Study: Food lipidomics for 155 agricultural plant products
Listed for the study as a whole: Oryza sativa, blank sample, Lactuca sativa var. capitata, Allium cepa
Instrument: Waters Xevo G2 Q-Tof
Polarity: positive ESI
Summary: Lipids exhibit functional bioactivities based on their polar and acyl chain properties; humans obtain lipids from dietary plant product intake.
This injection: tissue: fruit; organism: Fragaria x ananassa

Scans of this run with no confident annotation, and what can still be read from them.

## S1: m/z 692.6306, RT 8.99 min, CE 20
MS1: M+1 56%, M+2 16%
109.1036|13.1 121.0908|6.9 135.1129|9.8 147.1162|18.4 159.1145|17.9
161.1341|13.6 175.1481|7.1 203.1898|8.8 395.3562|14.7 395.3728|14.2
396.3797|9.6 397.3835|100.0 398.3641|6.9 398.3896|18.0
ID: Ion C47H82NO2+, likely [M+NH4]+ of C47H78O2; structure open.
Assigned peaks: 397.3835 C29H49+ | 396.3797 C25H50NO2+ | 175.1481 C13H19+ | 161.1341 C12H17+ | 147.1162 C11H15+
Ranked candidates for C47H78O2 [M+NH4]+: SE 29:1/18:3, CCC=CCC=CCC=CCCCCCCCC(=O)OC1CCC2(C)C(=CCC3C2CCC2(C)C(C(C)CCC(CC)C(C)C)CCC32)C1, p=21% | CCCCCC=CCC=CCC=CCCCCC(=O)OC1CCC2(C)C(=CCC3C2CCC2(C)C(C(C)CCC(CC)C(C)C)CCC32)C1, p=16% | CCC=CCC=CCC=CCCCCCCCCC(=O)OC1CCC2(C)C(=CCC3C2CCC2(C)C(C(C)CCC(C)C(C)C)CCC32)C1, p=10% | something else, p=53%

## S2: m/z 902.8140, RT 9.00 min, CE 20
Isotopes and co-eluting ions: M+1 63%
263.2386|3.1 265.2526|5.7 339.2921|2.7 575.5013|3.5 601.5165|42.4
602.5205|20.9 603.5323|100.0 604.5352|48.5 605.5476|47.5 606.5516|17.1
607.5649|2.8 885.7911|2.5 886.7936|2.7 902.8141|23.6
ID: Composition C57H108NO6+; not identified further. This scan alone may not settle the call.
Assigned peaks: 902.8141 C57H108NO6+ (precursor) | 605.5476 C39H73O4+ | 603.5323 C39H71O4+ | 601.5165 C39H69O4+ | 265.2526 C18H33O+

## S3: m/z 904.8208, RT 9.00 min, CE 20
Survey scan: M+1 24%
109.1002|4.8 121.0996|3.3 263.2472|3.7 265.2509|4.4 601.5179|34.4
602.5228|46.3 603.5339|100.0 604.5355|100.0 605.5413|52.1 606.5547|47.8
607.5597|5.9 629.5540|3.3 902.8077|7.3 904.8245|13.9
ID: Best ion formula, uncertain: C57H108NO6+. What was isolated is the M+2 isotope of that ion.

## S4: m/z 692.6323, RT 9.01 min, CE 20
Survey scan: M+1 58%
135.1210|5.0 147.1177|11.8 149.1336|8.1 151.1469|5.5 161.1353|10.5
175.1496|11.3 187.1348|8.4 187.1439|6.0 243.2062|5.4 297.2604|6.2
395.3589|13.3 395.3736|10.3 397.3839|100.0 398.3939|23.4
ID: [M+NH4]+ of C47H78O2; probably SE 29:1/18:3, CCC=CCC=CCC=CCCCCCCCC(=O)OC1CCC2(C)C(=CCC3C2CCC2(C)C(C(C)CCC(CC)C(C)C)CCC32)C1 or a near isomer. Class: Steroids and steroid derivatives.
Assigned peaks: 397.3839 C29H49+ | 297.2604 C22H33+ | 175.1496 C13H19+ | 151.1469 C11H19+ | 149.1336 C11H17+ | 147.1177 C11H15+
Ranked candidates for C47H78O2 [M+NH4]+: SE 29:1/18:3, CCC=CCC=CCC=CCCCCCCCC(=O)OC1CCC2(C)C(=CCC3C2CCC2(C)C(C(C)CCC(CC)C(C)C)CCC32)C1, p=15% | CCCCCC=CCC=CCC=CCCCCC(=O)OC1CCC2(C)C(=CCC3C2CCC2(C)C(C(C)CCC(CC)C(C)C)CCC32)C1, p=12% | CCC=CCC=CCC=CCCCCCCCCC(=O)OC1CCC2(C)C(=CCC3C2CCC2(C)C(C(C)CCC(C)C(C)C)CCC32)C1, p=10% | something else, p=63%

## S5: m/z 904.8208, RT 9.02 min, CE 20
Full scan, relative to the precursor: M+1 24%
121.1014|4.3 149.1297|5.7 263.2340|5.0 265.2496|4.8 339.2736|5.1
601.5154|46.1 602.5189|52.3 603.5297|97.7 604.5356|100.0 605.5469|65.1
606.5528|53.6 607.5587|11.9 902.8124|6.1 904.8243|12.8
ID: Best ion formula, uncertain: C57H108NO6+. What was isolated is the M+2 isotope of that ion.

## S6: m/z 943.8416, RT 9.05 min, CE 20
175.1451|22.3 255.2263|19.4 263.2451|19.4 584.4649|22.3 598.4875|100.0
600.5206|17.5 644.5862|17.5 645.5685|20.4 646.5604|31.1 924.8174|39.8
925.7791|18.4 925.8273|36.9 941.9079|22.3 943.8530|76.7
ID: Best ion formula, uncertain: C59H111N2O6+. Another ion of the same compound would help confirm this.
Assigned peaks: 943.8530 C59H111N2O6+ (precursor) | 925.8273 C59H109N2O5+ | 644.5862 C38H78NO6+ | 600.5206 C35H70NO6+ | 263.2451 C17H31N2+ | 175.1451 C8H19N2O2+

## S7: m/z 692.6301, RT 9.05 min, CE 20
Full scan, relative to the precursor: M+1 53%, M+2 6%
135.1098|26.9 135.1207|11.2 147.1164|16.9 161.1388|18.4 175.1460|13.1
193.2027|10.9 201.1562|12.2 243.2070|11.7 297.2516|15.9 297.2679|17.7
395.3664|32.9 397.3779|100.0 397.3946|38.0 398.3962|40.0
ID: Composition C47H82NO2+; not identified further. Some main peaks are unassigned, so the spectrum may be mixed.

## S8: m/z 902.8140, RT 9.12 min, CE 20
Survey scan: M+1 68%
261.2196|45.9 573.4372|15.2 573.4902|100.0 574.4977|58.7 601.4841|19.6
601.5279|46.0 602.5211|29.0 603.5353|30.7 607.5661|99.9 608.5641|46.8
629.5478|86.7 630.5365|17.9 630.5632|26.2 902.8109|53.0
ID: Composition C57H108NO6+; not identified further. This scan alone may not settle the call.
Assigned peaks: 902.8109 C57H108NO6+ (precursor) | 630.5632 C37H76NO6+ | 629.5478 C41H73O4+ | 608.5641 C38H74NO4+ | 607.5661 C39H75O4+ | 603.5353 C39H71O4+ | 602.5211 C38H68NO4+ | 573.4902 C37H65O4+ | 261.2196 C18H29O+

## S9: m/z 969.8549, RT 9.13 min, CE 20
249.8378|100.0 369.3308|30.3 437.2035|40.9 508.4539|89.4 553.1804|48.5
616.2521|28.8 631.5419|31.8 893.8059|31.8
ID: Best ion formula, uncertain: C61H113N2O6+. Another ion of the same compound would help confirm this.

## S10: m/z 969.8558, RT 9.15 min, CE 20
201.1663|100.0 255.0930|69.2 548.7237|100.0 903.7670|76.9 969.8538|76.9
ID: Composition C61H113N2O6+; not identified further. Another ion of the same compound would help confirm this.

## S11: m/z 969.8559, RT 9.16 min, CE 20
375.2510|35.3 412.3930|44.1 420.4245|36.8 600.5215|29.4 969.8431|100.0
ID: Best ion formula, uncertain: C61H113N2O6+. Another ion of the same compound would help confirm this.
Assigned peaks: 600.5215 C35H70NO6+ | 420.4245 C28H54NO+ | 412.3930 C29H50N+

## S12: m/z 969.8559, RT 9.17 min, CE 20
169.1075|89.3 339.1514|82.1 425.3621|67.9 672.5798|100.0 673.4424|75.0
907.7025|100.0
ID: Composition C61H113N2O6+; not identified further. Another ion of the same compound would help confirm this. Some main peaks are unassigned, so the spectrum may be mixed.

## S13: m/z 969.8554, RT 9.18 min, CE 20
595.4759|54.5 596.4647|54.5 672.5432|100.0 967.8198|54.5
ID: Best ion formula, uncertain: C61H113N2O6+. Another ion of the same compound would help confirm this.

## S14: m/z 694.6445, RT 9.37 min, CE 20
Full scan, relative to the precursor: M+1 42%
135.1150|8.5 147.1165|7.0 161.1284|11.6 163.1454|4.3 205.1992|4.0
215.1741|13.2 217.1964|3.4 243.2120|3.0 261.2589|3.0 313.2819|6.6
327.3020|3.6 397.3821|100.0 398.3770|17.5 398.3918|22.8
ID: [M+NH4]+ of C47H80O2; a weak lead is SE 29:1/18:2, CCCCCC=CCC=CCCCCCCCC(=O)OC1CCC2(C)C(=CCC3C2CCC2(C)C(C(C)CCC(CC)C(C)C)CCC32)C1 or something close to it.
Assigned peaks: 398.3770 C28H48N+ | 397.3821 C29H49+ | 147.1165 C11H15+ | 135.1150 C10H15+
Ranked candidates for C47H80O2 [M+NH4]+: SE 29:1/18:2, CCCCCC=CCC=CCCCCCCCC(=O)OC1CCC2(C)C(=CCC3C2CCC2(C)C(C(C)CCC(CC)C(C)C)CCC32)C1, p=52% | something else, p=48%

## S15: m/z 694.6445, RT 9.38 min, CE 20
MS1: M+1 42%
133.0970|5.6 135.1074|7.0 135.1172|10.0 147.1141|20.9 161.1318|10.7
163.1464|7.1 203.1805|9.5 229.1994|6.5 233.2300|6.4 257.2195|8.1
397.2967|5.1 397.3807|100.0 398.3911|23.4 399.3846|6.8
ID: Ion C47H84NO2+, likely [M+NH4]+ of C47H80O2; structure open.
Assigned peaks: 397.3807 C29H49+ | 203.1805 C15H23+ | 163.1464 C12H19+ | 161.1318 C12H17+ | 135.1172 C10H15+
Ranked candidates for C47H80O2 [M+NH4]+: SE 29:1/18:2, CCCCCC=CCC=CCCCCCCCC(=O)OC1CCC2(C)C(=CCC3C2CCC2(C)C(C(C)CCC(CC)C(C)C)CCC32)C1, p=26% | CCCCCCC=CC=CCCCCCCCC(=O)OC1CCC2(C)C(=CCC3C2CCC2(C)C(C(C)CCC(CC)C(C)C)CCC32)C1, p=13% | CC=C(CCC(C)C1CCC2C3CC=C4CC(OC(=O)CCCCCCCC=CCCCCCCCC)CCC4(C)C3CCC12C)C(C)C, p=11% | CCCCCCCCCC=CCCCCCCCC(=O)OC1CCC2(C)C(=CCC3C2CCC2(C)C(C(C)C=CC(C)C(C)C)CCC32)C1, p=5% | something else, p=45%

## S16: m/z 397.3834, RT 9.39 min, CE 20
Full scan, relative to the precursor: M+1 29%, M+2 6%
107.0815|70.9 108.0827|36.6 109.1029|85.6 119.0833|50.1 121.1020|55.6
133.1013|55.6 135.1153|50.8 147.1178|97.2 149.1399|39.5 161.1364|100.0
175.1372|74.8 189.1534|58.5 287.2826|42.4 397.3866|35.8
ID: Composition C29H49+; not identified further. Possibly formed in the source. Some main peaks are unassigned, so the spectrum may be mixed.

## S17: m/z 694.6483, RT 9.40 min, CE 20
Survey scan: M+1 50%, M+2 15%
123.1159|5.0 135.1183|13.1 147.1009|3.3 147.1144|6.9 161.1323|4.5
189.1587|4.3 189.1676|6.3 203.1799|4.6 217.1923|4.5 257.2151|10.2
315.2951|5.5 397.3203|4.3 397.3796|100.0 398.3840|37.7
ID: [M+NH4]+ of C47H80O2; probably SE 29:1/18:2, CCCCCC=CCC=CCCCCCCCC(=O)OC1CCC2(C)C(=CCC3C2CCC2(C)C(C(C)CCC(CC)C(C)C)CCC32)C1 or a near isomer. Class: Steroids and steroid derivatives.
Assigned peaks: 397.3796 C29H49+ | 203.1799 C15H23+ | 161.1323 C12H17+ | 135.1183 C10H15+ | 123.1159 C9H15+
Ranked candidates for C47H80O2 [M+NH4]+: SE 29:1/18:2, CCCCCC=CCC=CCCCCCCCC(=O)OC1CCC2(C)C(=CCC3C2CCC2(C)C(C(C)CCC(CC)C(C)C)CCC32)C1, p=16% | CC=C(CCC(C)C1CCC2C3CC=C4CC(OC(=O)CCCCCCCC=CCCCCCCCC)CCC4(C)C3CCC12C)C(C)C, p=15% | CCCCCCC=CC=CCCCCCCCC(=O)OC1CCC2(C)C(=CCC3C2CCC2(C)C(C(C)CCC(CC)C(C)C)CCC32)C1, p=14% | CCCCCCCCCC=CCCCCCCCC(=O)OC1CCC2(C)C(=CCC3C2CCC2(C)C(C(C)C=CC(C)C(C)C)CCC32)C1, p=10% | something else, p=45%

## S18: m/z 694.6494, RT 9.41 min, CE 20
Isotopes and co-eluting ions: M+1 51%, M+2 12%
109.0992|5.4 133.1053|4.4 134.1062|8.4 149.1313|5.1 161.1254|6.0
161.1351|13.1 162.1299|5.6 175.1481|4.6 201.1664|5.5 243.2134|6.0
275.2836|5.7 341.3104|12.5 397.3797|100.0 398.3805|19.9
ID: [M+NH4]+ of C47H80O2; probably SE 29:1/18:2, CCCCCC=CCC=CCCCCCCCC(=O)OC1CCC2(C)C(=CCC3C2CCC2(C)C(C(C)CCC(CC)C(C)C)CCC32)C1 or a near isomer.
Assigned peaks: 397.3797 C29H49+ | 243.2134 C18H27+ | 175.1481 C13H19+ | 149.1313 C11H17+
Ranked candidates for C47H80O2 [M+NH4]+: SE 29:1/18:2, CCCCCC=CCC=CCCCCCCCC(=O)OC1CCC2(C)C(=CCC3C2CCC2(C)C(C(C)CCC(CC)C(C)C)CCC32)C1, p=27% | CCCCCCC=CC=CCCCCCCCC(=O)OC1CCC2(C)C(=CCC3C2CCC2(C)C(C(C)CCC(CC)C(C)C)CCC32)C1, p=17% | CC=C(CCC(C)C1CCC2C3CC=C4CC(OC(=O)CCCCCCCC=CCCCCCCCC)CCC4(C)C3CCC12C)C(C)C, p=9% | CCCCCCCCCC=CCCCCCCCC(=O)OC1CCC2(C)C(=CCC3C2CCC2(C)C(C(C)C=CC(C)C(C)C)CCC32)C1, p=6% | something else, p=41%

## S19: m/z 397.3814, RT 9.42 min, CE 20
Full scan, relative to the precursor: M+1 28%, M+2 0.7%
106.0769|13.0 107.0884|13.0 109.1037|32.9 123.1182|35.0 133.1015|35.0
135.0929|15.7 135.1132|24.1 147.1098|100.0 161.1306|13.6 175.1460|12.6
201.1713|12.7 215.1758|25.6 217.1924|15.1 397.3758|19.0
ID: Best ion formula, uncertain: C29H49+. Possibly formed in the source. Some main peaks are unassigned, so the spectrum may be mixed.

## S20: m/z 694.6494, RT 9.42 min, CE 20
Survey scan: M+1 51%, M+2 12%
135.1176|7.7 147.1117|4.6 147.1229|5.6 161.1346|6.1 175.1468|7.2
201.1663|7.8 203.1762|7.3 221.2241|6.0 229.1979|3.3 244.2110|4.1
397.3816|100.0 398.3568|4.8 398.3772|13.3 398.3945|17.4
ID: [M+NH4]+ of C47H80O2; probably SE 29:1/18:2, CCCCCC=CCC=CCCCCCCCC(=O)OC1CCC2(C)C(=CCC3C2CCC2(C)C(C(C)CCC(CC)C(C)C)CCC32)C1 or a near isomer.
Assigned peaks: 398.3772 C28H48N+ | 397.3816 C29H49+ | 221.2241 C16H29+ | 175.1468 C13H19+ | 135.1176 C10H15+
Ranked candidates for C47H80O2 [M+NH4]+: SE 29:1/18:2, CCCCCC=CCC=CCCCCCCCC(=O)OC1CCC2(C)C(=CCC3C2CCC2(C)C(C(C)CCC(CC)C(C)C)CCC32)C1, p=25% | CCCCCCC=CC=CCCCCCCCC(=O)OC1CCC2(C)C(=CCC3C2CCC2(C)C(C(C)CCC(CC)C(C)C)CCC32)C1, p=21% | CC=C(CCC(C)C1CCC2C3CC=C4CC(OC(=O)CCCCCCCC=CCCCCCCCC)CCC4(C)C3CCC12C)C(C)C, p=7% | CCCCCCCCCC=CC=CCCCCCC(=O)OC1CCC2(C)C(=CCC3C2CCC2(C)C(C(C)CCC(C)C(C)C)CCC32)C1, p=5% | something else, p=42%

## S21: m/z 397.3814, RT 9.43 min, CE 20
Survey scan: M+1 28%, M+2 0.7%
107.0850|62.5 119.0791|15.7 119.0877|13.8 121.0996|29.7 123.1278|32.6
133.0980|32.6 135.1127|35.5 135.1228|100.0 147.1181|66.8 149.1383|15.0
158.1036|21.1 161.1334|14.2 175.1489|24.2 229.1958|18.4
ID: Best ion formula, uncertain: C29H49+. Possibly formed in the source. Some main peaks are unassigned, so the spectrum may be mixed.

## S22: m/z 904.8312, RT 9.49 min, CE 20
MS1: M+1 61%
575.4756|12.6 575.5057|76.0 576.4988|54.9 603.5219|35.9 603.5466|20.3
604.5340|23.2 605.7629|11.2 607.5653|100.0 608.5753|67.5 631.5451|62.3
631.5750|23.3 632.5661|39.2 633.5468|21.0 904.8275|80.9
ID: Composition C57H110NO6+; not identified further. This scan alone may not settle the call.
Assigned peaks: 904.8275 C57H110NO6+ (precursor) | 633.5468 C40H73O5+ | 632.5661 C40H74NO4+ | 607.5653 C39H75O4+ | 604.5340 C38H70NO4+ | 576.4988 C36H66NO4+ | 575.5057 C37H67O4+

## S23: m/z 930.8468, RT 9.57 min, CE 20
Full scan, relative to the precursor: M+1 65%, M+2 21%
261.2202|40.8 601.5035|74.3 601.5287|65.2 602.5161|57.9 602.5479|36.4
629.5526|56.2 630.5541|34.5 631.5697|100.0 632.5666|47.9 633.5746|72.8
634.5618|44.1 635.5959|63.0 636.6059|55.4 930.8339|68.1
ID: Best ion formula, uncertain: C59H112NO6+.
Assigned peaks: 635.5959 C41H79O4+ | 633.5746 C41H77O4+ | 632.5666 C40H74NO4+ | 631.5697 C41H75O4+ | 629.5526 C41H73O4+ | 602.5479 C39H72NO3+ | 602.5161 C38H68NO4+ | 261.2202 C18H29O+

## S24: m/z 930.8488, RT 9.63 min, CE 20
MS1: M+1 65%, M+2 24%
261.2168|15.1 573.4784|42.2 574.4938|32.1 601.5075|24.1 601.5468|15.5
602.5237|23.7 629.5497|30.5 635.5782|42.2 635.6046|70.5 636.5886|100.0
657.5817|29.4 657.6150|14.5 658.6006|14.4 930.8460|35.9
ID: Best ion formula, uncertain: C59H112NO6+. Class: Glycerolipids.
Assigned peaks: 930.8460 C59H112NO6+ (precursor) | 658.6006 C39H80NO6+ | 657.6150 C44H81O3+ | 657.5817 C43H77O4+ | 636.5886 C40H78NO4+ | 635.6046 C41H79O4+ | 629.5497 C41H73O4+ | 601.5468 C36H73O6+

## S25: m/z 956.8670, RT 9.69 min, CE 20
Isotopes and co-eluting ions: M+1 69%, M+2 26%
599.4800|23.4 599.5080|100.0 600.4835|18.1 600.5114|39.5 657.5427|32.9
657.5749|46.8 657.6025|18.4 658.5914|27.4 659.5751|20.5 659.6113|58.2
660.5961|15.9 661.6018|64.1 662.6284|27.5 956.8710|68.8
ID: Best ion formula, uncertain: C61H114NO6+.
Assigned peaks: 956.8710 C61H114NO6+ (precursor) | 660.5961 C42H78NO4+ | 659.6113 C40H83O6+ | 657.6025 C40H81O6+ | 657.5749 C43H77O4+ | 657.5427 C42H73O5+ | 599.5080 C39H67O4+

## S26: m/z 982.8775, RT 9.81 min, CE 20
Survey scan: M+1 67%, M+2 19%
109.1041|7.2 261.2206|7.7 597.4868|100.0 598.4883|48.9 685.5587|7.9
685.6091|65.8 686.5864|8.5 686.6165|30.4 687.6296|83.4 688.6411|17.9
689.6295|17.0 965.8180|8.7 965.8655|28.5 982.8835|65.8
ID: Composition C63H116NO6+; not identified further. Class: Glycerolipids. This scan alone may not settle the call.
Assigned peaks: 982.8835 C63H116NO6+ (precursor) | 688.6411 C41H86NO6+ | 687.6296 C45H83O4+ | 686.6165 C44H80NO4+ | 685.6091 C45H81O4+ | 597.4868 C39H65O4+ | 261.2206 C18H29O+

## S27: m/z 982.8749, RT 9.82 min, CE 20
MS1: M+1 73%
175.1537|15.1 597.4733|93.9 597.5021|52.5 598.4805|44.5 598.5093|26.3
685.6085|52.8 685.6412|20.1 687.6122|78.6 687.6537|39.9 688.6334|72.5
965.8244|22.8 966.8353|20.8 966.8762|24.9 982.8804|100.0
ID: Best ion formula, uncertain: C63H116NO6+. Class: Glycerolipids.
Assigned peaks: 982.8804 C63H116NO6+ (precursor) | 687.6537 C42H87O6+ | 685.6085 C45H81O4+ | 598.5093 C35H68NO6+ | 598.4805 C38H64NO4+ | 597.5021 C36H69O6+

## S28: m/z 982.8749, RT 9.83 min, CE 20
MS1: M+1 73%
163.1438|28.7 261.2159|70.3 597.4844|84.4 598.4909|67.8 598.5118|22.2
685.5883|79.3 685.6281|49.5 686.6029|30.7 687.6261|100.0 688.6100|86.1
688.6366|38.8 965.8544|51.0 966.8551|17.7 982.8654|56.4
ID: Precursor loses NH3 to 965.8544. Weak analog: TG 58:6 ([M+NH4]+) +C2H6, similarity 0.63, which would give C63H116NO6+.

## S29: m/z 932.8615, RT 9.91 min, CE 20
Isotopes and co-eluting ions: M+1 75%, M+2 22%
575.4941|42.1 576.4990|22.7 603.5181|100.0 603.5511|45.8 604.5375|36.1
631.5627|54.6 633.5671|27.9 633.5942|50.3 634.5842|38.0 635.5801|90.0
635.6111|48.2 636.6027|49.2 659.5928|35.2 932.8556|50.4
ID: Best ion formula, uncertain: C59H114NO6+. Class: Glycerolipids.
Assigned peaks: 932.8556 C59H114NO6+ (precursor) | 659.5928 C43H79O4+ | 634.5842 C40H76NO4+ | 631.5627 C41H75O4+ | 603.5511 C36H75O6+ | 576.4990 C36H66NO4+
